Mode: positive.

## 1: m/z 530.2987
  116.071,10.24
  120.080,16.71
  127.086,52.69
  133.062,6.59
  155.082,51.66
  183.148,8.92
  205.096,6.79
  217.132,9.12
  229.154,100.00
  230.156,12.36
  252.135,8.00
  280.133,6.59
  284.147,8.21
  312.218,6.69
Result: C27H40N5O6+; most likely C27H39N5O6 as [M+H]+. No structure assigned. A better scan would help confirm this. Estimated probability 0.71. Elutes at 169 s.
Structure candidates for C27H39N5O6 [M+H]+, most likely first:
  CCC(C)C(NC(=O)C1CCCN1C(=O)C(Cc1ccccc1)NC(=O)C1CCCN1C(=O)CN)C(=O)O, p=0.15
  CC(C)CC(NC(=O)C1CCCN1C(=O)C(Cc1ccccc1)NC(=O)C1CCCN1C(=O)CN)C(=O)O, p=0.07
  none of these, p=0.78
Peaks:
  252.135: C12H18N3O3+
  155.082: C7H11N2O2+
  127.086: C6H11N2O+
  120.080: C8H10N+
  116.071: C5H10NO2+

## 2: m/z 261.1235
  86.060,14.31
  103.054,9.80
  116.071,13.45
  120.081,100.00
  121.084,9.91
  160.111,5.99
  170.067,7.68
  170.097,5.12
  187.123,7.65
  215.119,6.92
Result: Tentatively cyclo(Phe-4-Hyp), O=C1C(Cc2ccccc2)N=C(O)C2CC(O)CN12 (C14H16N2O3, [M+H]+). Estimated probability 0.68. Elutes at 149 s.
Structure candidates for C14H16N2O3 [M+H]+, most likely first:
  cyclo(Phe-4-Hyp), O=C1C(Cc2ccccc2)N=C(O)C2CC(O)CN12, p=0.68
  cyclo(-L-Phe-D-6-Hyp), O=C1C(Cc2ccccc2)N=C(O)C2(O)CCCN12, p=0.10
  none of these, p=0.22
Peaks:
  215.119: C13H15N2O+ (CH2O2 lost)
  187.123: C12H15N2+ (C2H2O3 lost)
  170.097: C12H12N+ (C2H5NO3 lost)
  160.111: C11H14N+
  120.081: C8H10N+
  116.071: C5H10NO2+
  103.054: C8H7+
  86.060: C4H8NO+

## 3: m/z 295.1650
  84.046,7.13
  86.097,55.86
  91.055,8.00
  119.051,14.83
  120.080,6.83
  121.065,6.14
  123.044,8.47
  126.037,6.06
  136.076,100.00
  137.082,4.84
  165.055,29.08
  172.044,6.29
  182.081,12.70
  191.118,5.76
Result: Tentatively H-Leu-Tyr-OH, CC(C)CC(N)C(=O)NC(Cc1ccc(O)cc1)C(=O)O or a related isomer (C15H22N2O4, [M+H]+). Estimated probability 0.55. Elutes at 140 s.
Structure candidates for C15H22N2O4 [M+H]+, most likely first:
  H-Leu-Tyr-OH, CC(C)CC(N)C(=O)NC(Cc1ccc(O)cc1)C(=O)O, p=0.55
  Ile-Tyr, CCC(C)C(N)C(=O)NC(Cc1ccc(O)cc1)C(=O)O, p=0.09
  none of these, p=0.36
Peaks:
  191.118: C11H15N2O+
  182.081: C9H12NO3+
  165.055: C9H9O3+
  136.076: C8H10NO+
  123.044: C7H7O2+
  121.065: C8H9O+
  120.080: C8H10N+
  91.055: C7H7+
  86.097: C5H12N+

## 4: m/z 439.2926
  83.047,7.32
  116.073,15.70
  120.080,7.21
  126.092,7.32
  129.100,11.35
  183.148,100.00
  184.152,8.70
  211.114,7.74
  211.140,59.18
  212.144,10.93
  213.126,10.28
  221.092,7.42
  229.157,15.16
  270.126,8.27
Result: Best ion formula, uncertain: C22H39N4O5+. Elutes at 161 s.

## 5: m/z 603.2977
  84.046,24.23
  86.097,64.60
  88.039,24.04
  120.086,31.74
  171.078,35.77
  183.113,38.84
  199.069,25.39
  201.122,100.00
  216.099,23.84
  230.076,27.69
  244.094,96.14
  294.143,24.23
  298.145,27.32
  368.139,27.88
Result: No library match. Formula: undetermined. Fragments with one fitting formula: 88.039 C3H6NO2+, 86.097 C5H12N+, 84.046 C4H6NO+. Elutes at 154 s.

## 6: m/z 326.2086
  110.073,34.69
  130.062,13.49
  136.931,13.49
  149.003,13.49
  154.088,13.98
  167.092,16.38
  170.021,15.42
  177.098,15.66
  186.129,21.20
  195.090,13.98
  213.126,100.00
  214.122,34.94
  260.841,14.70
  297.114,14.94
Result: Composition C16H28N3O4+; not identified further. A better scan would help confirm this. Elutes at 130 s.

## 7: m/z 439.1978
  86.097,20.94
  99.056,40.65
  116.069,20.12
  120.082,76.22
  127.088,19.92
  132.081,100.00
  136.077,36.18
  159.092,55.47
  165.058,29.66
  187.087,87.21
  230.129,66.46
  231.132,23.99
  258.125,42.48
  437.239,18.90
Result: C23H27N4O5+; most likely C23H26N4O5 as [M+H]+. No structure assigned. Estimated probability 0.78. Elutes at 154 s.
Structure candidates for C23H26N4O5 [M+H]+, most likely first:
  CC(N)C(=O)NC(Cc1c[nH]c2ccccc12)C(=O)NC(Cc1ccc(O)cc1)C(=O)O, p=0.22
  CC(NC(=O)C(N)Cc1c[nH]c2ccccc12)C(=O)NC(Cc1ccc(O)cc1)C(=O)O, p=0.08
  NC(CO)C(=O)NC(Cc1c[nH]c2ccccc12)C(=O)NC(Cc1ccccc1)C(=O)O, p=0.03
  NC(Cc1ccccc1)C(=O)NC(Cc1c[nH]c2ccccc12)C(=O)NC(CO)C(=O)O, p=0.03
  none of these, p=0.64
Peaks:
  258.125: C14H16N3O2+
  230.129: C13H16N3O+
  187.087: C11H11N2O+
  165.058: C12H7N+•
  159.092: C10H11N2+
  136.077: C8H10NO+
  132.081: C9H10N+
  120.082: C8H10N+
  99.056: C4H7N2O+
  86.097: C5H12N+

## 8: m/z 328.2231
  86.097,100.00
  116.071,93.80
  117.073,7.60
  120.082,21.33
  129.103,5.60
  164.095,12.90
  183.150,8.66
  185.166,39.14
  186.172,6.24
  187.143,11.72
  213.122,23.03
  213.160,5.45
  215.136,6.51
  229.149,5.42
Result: Tentatively Ile-Val-Pro, CCC(C)C(N)C(=O)NC(C(=O)N1CCCC1C(=O)O)C(C)C or a related isomer (C16H29N3O4, [M+H]+). Estimated probability 0.51. Elutes at 142 s.
Structure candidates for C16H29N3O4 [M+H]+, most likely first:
  Leu-Val-Pro, CC(C)CC(N)C(=O)NC(C(=O)N1CCCC1C(=O)O)C(C)C, p=0.07
  Val-Leu-Pro, CC(C)CC(NC(=O)C(N)C(C)C)C(=O)N1CCCC1C(=O)O, p=0.05
  Ile-Val-Pro, CCC(C)C(N)C(=O)NC(C(=O)N1CCCC1C(=O)O)C(C)C, p=0.04
  none of these, p=0.84
Peaks:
  213.160: C11H21N2O2+
  185.166: C10H21N2O+
  183.150: C10H19N2O+
  164.095: C9H12N2O+•
  129.103: C6H13N2O+
  120.082: C8H10N+
  116.071: C5H10NO2+
  86.097: C5H12N+

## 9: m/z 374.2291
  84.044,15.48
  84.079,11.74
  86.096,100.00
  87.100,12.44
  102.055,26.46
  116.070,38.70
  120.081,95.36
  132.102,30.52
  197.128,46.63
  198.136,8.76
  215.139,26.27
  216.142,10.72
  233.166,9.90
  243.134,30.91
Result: C17H32N3O6+; most likely C17H31N3O6 as [M+H]+. No structure assigned. Estimated probability 0.78. Elutes at 153 s.
Structure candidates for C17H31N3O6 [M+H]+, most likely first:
  Leu-Glu-Ile, CCC(C)C(NC(=O)C(CCC(=O)O)NC(=O)C(N)CC(C)C)C(=O)O, p=0.07
  Leu-Glu-Leu, CC(C)CC(N)C(=O)NC(CCC(=O)O)C(=O)NC(CC(C)C)C(=O)O, p=0.07
  Glu-Ile-Leu, CCC(C)C(NC(=O)C(N)CCC(=O)O)C(=O)NC(CC(C)C)C(=O)O, p=0.07
  Ile-Glu-Ile, CCC(C)C(N)C(=O)NC(CCC(=O)O)C(=O)NC(C(=O)O)C(C)CC, p=0.07
  none of these, p=0.72
Peaks:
  243.134: C11H19N2O4+
  233.166: C14H21N2O+
  215.139: C10H19N2O3+
  197.128: C10H17N2O2+
  132.102: C6H14NO2+
  120.081: C8H10N+
  116.070: C5H10NO2+
  102.055: C4H8NO2+
  86.096: C5H12N+
  84.044: C4H6NO+

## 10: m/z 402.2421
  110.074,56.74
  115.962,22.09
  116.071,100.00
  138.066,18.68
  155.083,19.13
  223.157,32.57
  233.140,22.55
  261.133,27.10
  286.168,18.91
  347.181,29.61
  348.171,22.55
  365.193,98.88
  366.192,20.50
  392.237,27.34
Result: Best ion formula, uncertain: C19H36N3O4S+. A better scan would help confirm this. Elutes at 164 s.

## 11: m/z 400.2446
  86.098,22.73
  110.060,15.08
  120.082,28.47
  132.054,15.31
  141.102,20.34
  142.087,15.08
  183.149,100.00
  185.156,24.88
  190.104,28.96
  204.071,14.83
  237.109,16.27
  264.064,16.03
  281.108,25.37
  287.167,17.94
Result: Best ion formula, uncertain: C19H34N3O6+. Estimated probability 0.65. Elutes at 161 s.
Structure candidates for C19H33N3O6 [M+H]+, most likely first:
  COC(=O)CNC(=O)C(CC(C)C)NC(=O)C1CCCN1C(=O)OC(C)(C)C, p=0.22
  CCC1NC(=O)C(C(C)C)OC(=O)C(C(C)C)N(C)C(=O)C(C(C)O)NC1=O (in silico), p=0.03
  none of these, p=0.75
Peaks:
  237.109: C8H17N2O6+
  183.149: C10H19N2O+
  142.087: C7H12NO2+
  141.102: C7H13N2O+
  120.082: C8H10N+
  110.060: C6H8NO+

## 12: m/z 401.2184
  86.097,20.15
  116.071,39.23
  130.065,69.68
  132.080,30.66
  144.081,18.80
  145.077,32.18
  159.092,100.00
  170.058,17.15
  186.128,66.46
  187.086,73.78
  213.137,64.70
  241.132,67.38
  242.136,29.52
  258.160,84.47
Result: Likely CC(C)C(NC(=O)C(N)Cc1c[nH]c2ccccc12)C(=O)N1CCCC1C(=O)O or a close isomer (C21H28N4O4, [M+H]+). Estimated probability 0.73. Elutes at 153 s.
Structure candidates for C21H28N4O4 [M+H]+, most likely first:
  CC(C)C(NC(=O)C(N)Cc1c[nH]c2ccccc12)C(=O)N1CCCC1C(=O)O, p=0.73
  none of these, p=0.27
Peaks:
  258.160: C15H20N3O+
  241.132: C12H19NO4+•
  186.128: C13H16N+
  159.092: C10H11N2+
  145.077: C9H9N2+
  144.081: C10H10N+
  132.080: C9H10N+
  130.065: C9H8N+
  116.071: C5H10NO2+
  86.097: C5H12N+

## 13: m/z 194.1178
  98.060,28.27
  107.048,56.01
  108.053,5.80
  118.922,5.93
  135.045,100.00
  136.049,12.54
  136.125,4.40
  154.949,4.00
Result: Composition C11H16NO2+; not identified further. A better scan would help confirm this. Estimated probability 0.97. Elutes at 132 s.
Structure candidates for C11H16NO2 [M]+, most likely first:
  (4-carboxyphenyl)methyl-trimethylazanium, C[N+](C)(C)Cc1ccc(C(=O)O)cc1, p=0.30
  none of these, p=0.70
Peaks:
  135.045: C8H7O2+ (C3H9N lost)
  98.060: C5H8NO+ (C6H8O lost)

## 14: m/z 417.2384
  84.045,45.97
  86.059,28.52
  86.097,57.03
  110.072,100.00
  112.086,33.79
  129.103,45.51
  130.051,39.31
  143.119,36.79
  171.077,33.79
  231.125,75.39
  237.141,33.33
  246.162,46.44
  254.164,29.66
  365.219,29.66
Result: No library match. Ranked ion formulas (unconfirmed): C23H33N2O5+ 0.17. Fragments with one fitting formula: 171.077 C7H11N2O3+, 130.051 C5H8NO3+, 86.097 C5H12N+, 86.059 C4H8NO+, 84.045 C4H6NO+. Elutes at 133 s.

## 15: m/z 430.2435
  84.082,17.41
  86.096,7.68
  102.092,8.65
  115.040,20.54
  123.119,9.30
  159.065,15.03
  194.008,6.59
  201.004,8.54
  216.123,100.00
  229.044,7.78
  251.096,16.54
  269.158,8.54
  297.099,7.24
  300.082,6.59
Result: Best ion formula, uncertain: C21H36NO8+. Estimated probability 0.57. Elutes at 166 s.
Peaks:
  216.123: C10H18NO4+
  201.004: C7H5O7+
  159.065: C7H11O4+
  115.040: C5H7O3+
  102.092: C5H12NO+
  86.096: C5H12N+
  84.082: C5H10N+

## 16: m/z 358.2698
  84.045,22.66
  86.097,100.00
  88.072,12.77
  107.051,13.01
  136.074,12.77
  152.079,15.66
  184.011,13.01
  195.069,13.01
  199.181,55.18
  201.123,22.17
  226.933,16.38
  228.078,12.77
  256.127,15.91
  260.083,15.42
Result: Composition C18H36N3O4+; not identified further. A better scan would help confirm this. Elutes at 161 s.

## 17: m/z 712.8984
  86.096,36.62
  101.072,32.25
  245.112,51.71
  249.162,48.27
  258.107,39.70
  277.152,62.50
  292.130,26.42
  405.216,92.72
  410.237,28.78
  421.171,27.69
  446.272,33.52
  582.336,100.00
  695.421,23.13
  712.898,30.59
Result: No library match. Formula: undetermined. Fragments with one fitting formula: 101.072 C4H9N2O+, 86.096 C5H12N+. Elutes at 153 s.

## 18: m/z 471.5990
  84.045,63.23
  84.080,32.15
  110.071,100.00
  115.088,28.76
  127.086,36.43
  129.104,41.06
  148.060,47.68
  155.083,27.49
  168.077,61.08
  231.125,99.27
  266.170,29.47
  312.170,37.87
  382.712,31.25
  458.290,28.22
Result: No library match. Formula: undetermined. Fragments with one fitting formula: 84.080 C5H10N+, 84.045 C4H6NO+. Elutes at 133 s.

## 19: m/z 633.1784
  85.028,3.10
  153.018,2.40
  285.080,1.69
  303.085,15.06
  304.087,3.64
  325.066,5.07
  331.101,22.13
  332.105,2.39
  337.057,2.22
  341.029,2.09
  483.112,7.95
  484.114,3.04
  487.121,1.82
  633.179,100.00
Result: Likely Hesperidin, COc1ccc(C2CC(=O)c3c(O)cc(OC4OC(COC5OC(C)C(O)C(O)C5O)C(O)C(O)C4O)cc3O2)cc1O or a close isomer (C28H34O15, [M+Na]+). Estimated probability 0.86. Elutes at 170 s.
Structure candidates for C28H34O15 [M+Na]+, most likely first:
  Hesperidin, COc1ccc(C2CC(=O)c3c(O)cc(OC4OC(COC5OC(C)C(O)C(O)C5O)C(O)C(O)C4O)cc3O2)cc1O, p=0.29
  Neohesperidin, COc1ccc(C2CC(=O)c3c(O)cc(OC4OC(CO)C(O)C(O)C4OC4OC(C)C(O)C(O)C4O)cc3O2)cc1O, p=0.10
  COc1cc(C2CC(=O)c3c(O)cc(OC4OC(CO)C(O)C(O)C4OC4OC(C)C(O)C(O)C4O)cc3O2)ccc1O, p=0.04
  none of these, p=0.57
Peaks:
  633.179: C28H34NaO15+ (precursor)
  487.121: C22H24NaO11+
  337.057: C15H13O9+
  331.101: C12H20NaO9+
  153.018: C7H5O4+
  85.028: C4H5O2+

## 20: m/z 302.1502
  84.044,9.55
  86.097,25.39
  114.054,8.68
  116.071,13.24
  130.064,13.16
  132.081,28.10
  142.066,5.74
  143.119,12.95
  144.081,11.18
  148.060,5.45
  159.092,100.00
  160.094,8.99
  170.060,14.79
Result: Likely trp-pro, NC(Cc1c[nH]c2ccccc12)C(=O)N1CCCC1C(=O)O or a close isomer (C16H19N3O3, [M+H]+). Estimated probability 0.77. Elutes at 150 s.
Structure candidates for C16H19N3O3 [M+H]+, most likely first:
  trp-pro, NC(Cc1c[nH]c2ccccc12)C(=O)N1CCCC1C(=O)O, p=0.77
  none of these, p=0.23
Peaks:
  170.060: C11H8NO+
  159.092: C10H11N2+
  144.081: C10H10N+
  143.119: C7H15N2O+
  142.066: C10H8N+
  132.081: C9H10N+
  116.071: C5H10NO2+
  86.097: C5H12N+
  84.044: C4H6NO+

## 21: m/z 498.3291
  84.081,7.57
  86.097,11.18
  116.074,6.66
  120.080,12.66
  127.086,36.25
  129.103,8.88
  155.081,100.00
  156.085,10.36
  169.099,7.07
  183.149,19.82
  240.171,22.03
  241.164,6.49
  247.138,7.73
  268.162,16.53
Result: Best ion formula, uncertain: C24H44N5O6+. Estimated probability 0.80. Elutes at 163 s.
Structure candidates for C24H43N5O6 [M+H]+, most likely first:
  CCC(C)C(NC(=O)C1CCCN1C(=O)CN)C(=O)NC(C(=O)NC(CC(C)C)C(=O)O)C(C)C (in silico), p=0.09
  CCC(C)C(NC(=O)C(CC(C)C)NC(=O)C1CCCN1C(=O)CN)C(=O)NC(C(=O)O)C(C)C (in silico), p=0.08
  none of these, p=0.83
Peaks:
  268.162: C8H22N5O5+
  240.171: C12H22N3O2+
  183.149: C10H19N2O+
  155.081: C7H11N2O2+
  129.103: C6H13N2O+
  127.086: C6H11N2O+
  86.097: C5H12N+
  84.081: C5H10N+

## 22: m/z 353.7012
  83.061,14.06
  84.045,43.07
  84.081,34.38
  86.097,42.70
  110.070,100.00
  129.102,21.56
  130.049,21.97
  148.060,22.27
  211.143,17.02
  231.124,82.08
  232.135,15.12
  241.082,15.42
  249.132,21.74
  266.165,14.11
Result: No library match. Formula: undetermined. Fragments with one fitting formula: 86.097 C5H12N+, 84.081 C5H10N+, 84.045 C4H6NO+, 83.061 C4H7N2+. Elutes at 132 s.

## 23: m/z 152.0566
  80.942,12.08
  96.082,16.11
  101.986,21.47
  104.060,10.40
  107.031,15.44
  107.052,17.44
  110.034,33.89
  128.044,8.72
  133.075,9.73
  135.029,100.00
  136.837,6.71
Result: Best ion formula, uncertain: C5H6N5O+. This spectrum alone may not be enough to confirm it. Elutes at 156 s.

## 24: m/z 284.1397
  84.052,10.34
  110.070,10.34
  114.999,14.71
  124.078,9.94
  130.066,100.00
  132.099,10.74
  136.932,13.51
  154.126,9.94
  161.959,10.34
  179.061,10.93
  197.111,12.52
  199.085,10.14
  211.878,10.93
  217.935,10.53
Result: C16H18N3O2+; most likely C16H17N3O2 as [M+H]+. No structure assigned. Elutes at 166 s.

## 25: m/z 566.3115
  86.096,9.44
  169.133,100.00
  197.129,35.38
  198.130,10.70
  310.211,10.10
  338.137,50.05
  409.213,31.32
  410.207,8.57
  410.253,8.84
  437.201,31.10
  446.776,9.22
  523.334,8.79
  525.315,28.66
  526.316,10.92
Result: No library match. Formula: undetermined. Fragments with one fitting formula: 86.096 C5H12N+. Elutes at 158 s.

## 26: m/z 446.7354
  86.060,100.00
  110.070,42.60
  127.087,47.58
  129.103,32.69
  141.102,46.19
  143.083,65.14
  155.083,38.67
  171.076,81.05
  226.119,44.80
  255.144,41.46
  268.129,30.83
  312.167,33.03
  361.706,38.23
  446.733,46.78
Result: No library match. Formula: undetermined. Fragments with one fitting formula: 171.076 C7H11N2O3+, 129.103 C6H13N2O+, 86.060 C4H8NO+. Elutes at 134 s.

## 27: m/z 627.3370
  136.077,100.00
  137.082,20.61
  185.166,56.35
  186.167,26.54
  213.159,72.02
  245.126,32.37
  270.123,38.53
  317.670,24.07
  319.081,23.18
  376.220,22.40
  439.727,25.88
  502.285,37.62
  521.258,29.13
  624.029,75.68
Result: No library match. Formula: undetermined. Fragments with one fitting formula: 136.077 C8H10NO+. Elutes at 162 s.

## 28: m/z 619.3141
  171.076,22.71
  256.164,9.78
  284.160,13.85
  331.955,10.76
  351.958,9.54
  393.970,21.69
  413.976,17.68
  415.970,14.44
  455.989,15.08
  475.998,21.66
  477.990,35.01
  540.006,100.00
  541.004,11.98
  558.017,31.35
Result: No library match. Formula: undetermined. Fragments with one fitting formula: 171.076 C7H11N2O3+. Elutes at 155 s.

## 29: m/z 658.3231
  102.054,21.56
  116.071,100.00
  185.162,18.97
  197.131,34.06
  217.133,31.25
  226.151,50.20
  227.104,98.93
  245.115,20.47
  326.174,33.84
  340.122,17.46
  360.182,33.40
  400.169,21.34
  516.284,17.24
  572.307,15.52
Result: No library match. Formula: undetermined. Fragments with one fitting formula: 116.071 C5H10NO2+, 102.054 C4H8NO2+. Elutes at 176 s.

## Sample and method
Organism or sample type: Bacteroides fragilis
Instrument: maXis
Study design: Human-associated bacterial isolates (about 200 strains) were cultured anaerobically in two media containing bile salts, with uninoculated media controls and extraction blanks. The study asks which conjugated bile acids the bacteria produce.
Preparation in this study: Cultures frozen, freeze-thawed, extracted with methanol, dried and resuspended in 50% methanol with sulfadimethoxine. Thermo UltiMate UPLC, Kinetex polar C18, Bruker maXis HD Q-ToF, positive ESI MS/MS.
Sample metadata: medium: fecal culture medium with bile salts; method: polar C18 reverse phase, positive ESI, maXis Q-ToF; time: 72 h anaerobic incubation; extract: methanol; material: bacterial culture; strain: Bacteroides fragilis CL07T00C01
Data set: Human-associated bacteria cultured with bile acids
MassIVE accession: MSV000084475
